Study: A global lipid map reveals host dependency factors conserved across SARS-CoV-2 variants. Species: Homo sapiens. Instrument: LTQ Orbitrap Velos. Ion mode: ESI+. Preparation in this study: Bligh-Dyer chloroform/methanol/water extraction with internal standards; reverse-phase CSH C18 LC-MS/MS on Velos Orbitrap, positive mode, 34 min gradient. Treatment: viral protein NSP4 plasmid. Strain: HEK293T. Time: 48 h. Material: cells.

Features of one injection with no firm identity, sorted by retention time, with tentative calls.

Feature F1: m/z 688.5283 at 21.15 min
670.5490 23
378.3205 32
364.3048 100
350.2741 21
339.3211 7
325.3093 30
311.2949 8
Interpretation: Composition C38H75NO7P+; not identified further. A better scan would help confirm this.

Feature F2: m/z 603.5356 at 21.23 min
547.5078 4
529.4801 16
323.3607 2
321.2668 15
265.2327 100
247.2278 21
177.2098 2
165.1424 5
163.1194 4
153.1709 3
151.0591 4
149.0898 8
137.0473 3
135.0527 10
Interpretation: Composition C39H71O4+; not identified further. A better scan would help confirm this. Some main peaks are unassigned, so the spectrum may be mixed.

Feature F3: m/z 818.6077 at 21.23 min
775.6543 3
774.5378 14
759.6224 3
758.5936 3
677.6723 4
676.7204 9
633.6548 38
550.4208 14
508.5186 3
184.0765 100 C12H10NO+
Interpretation: Ion C48H85NO7P+, likely [M+H]+ of C48H84NO7P; structure open. Confidence 0.81.

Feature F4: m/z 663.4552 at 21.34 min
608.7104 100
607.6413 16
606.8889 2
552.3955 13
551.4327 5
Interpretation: Composition C42H64O4P+; not identified further. A better scan would help confirm this. Some main peaks are unassigned, so the spectrum may be mixed.

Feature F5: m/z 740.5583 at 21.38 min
740.5588 14 C40H80NNaO7P+ (precursor)
681.4848 86 C37H71NaO7P+ (C3H9N lost)
599.5027 7
577.5209 5 C37H69O4+ (C3H11NNaO3P lost)
557.4918 12 C35H66NaO3+ (C5H14NO4P lost)
535.5100 27 C35H67O3+
279.2691 32 C19H35O+
261.2581 2
239.2375 2
164.0088 7 C2H8NNaO4P+
146.9822 100 C2H5NaO4P+
135.1172 3
123.1171 3
121.1015 4 C9H13+
120.9663 4
109.1014 4 C8H13+
97.1014 3
97.0650 4 C6H9O+
95.0857 6 C7H11+
Interpretation: Ion C40H80NNaO7P+, likely [M+Na]+ of C40H80NO7P; structure open. Confidence 0.88.

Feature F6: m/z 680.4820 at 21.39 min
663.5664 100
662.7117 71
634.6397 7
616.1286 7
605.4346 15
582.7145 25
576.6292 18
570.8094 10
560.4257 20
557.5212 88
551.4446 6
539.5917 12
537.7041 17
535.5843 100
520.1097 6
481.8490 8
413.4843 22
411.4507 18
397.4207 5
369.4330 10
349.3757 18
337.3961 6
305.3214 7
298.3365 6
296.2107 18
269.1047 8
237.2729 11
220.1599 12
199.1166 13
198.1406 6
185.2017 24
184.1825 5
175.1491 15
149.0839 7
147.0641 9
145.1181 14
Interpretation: Ion formula probably C42H67NO4P+. Another ion of the same compound would help confirm this. Some main peaks are unassigned, so the spectrum may be mixed.

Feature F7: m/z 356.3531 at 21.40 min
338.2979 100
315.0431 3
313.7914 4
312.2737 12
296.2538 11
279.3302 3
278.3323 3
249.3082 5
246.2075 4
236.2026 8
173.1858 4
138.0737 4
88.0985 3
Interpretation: Ion formula probably C22H46NO2+. Some main peaks are unassigned, so the spectrum may be mixed.

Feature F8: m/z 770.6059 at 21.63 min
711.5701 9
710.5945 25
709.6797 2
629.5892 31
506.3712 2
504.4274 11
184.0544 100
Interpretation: Composition C44H85NO7P+; not identified further. A better scan would help confirm this. Some main peaks are unassigned, so the spectrum may be mixed.

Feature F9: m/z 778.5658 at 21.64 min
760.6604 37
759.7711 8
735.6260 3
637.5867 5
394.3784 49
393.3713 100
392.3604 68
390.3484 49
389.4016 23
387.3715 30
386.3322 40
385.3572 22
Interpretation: Ion formula probably C45H79NO7P+. The selected precursor is its M+2 isotope peak.

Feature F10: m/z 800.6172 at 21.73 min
757.6016 49
756.5934 35 C43H83NO7P+ (C2H4O lost)
755.6946 3
677.6285 4
676.5142 3
659.6076 8
658.6359 5 C40H84NO5+ (C5H3O3P lost)
184.0732 100 C5H15NO4P+
Interpretation: Composition C45H87NO8P+; not identified further. A better scan would help confirm this. Confidence 0.98.

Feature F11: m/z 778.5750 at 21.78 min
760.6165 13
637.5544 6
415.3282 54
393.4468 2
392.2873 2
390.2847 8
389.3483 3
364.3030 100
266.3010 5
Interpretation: Ion formula probably C45H81NO7P+.

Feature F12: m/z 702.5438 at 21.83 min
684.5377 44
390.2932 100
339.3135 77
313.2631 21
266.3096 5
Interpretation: Ion formula probably C39H77NO7P+. A better scan would help confirm this.

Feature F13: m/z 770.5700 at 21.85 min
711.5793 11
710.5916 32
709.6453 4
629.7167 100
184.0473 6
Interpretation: Ion formula probably C43H81NO8P+. Some main peaks are unassigned, so the spectrum may be mixed.

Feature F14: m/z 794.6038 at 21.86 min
794.6055 12 C44H86NNaO7P+ (precursor)
735.5312 100 C41H77NaO7P+ (C3H9N lost)
653.5504 34
652.5385 7
630.5535 4
611.5386 38 C39H72NaO3+ (C5H14NO4P lost)
589.5565 61 C39H73O3+
356.2962 2
341.3064 4
307.3006 4
267.2686 2
265.2531 2
184.0737 54
164.0086 9 C2H8NNaO4P+
146.9821 91 C2H5NaO4P+
137.1328 2
125.1326 4
123.1170 4
121.1014 3
120.9663 5
119.0858 3
111.1170 12 C8H15+
109.1013 5 C8H13+
105.0702 2
97.1013 21 C7H13+
95.0857 8 C7H11+
93.0699 2
Interpretation: Tentatively the lipid PC O-36:2 (C44H86NO7P, [M+Na]+). Confidence 0.64.

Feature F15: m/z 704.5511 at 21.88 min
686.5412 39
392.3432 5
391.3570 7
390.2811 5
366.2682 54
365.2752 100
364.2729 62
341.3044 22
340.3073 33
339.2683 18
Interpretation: Composition C39H77NO7P+; not identified further. The selected precursor is its M+2 isotope peak.

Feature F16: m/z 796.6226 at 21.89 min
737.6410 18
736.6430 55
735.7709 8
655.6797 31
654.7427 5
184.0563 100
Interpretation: Ion formula probably C46H87NO7P+. A better scan would help confirm this.
